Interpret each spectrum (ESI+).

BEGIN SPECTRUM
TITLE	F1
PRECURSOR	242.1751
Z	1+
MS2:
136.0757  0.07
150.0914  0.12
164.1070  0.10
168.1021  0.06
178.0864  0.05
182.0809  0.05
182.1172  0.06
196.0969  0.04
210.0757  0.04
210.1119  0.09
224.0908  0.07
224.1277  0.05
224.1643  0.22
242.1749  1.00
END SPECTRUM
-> Composition C13H24NO3+; not identified further. Retention 135 s.

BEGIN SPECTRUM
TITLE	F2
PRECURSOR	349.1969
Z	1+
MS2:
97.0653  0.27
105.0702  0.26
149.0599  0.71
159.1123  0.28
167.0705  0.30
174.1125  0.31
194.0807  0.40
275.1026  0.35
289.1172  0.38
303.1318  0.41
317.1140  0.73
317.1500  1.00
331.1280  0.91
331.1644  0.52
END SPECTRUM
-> Low-mass fragments fit 174.1125 C8H16NO3+, 105.0702 C8H9+, 97.0653 C6H9O+. No confident formula. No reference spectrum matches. Retention 206 s.

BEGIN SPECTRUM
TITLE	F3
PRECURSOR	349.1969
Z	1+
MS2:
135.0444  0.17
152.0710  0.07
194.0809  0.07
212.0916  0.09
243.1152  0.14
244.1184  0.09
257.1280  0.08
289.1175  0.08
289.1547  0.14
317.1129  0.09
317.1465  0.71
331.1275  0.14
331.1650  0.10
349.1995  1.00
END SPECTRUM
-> Ranked ion formulas (unconfirmed): C15H29N2O7+ (44% of fragment height). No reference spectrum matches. Retention 227 s.

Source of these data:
Source given for the study: environmental samples
MS platform: Q Exactive
Preparation in this study: Seawater dissolved organic matter extracted on PPL solid-phase cartridges; non-targeted LC-MS/MS on a Q Exactive.
Sample: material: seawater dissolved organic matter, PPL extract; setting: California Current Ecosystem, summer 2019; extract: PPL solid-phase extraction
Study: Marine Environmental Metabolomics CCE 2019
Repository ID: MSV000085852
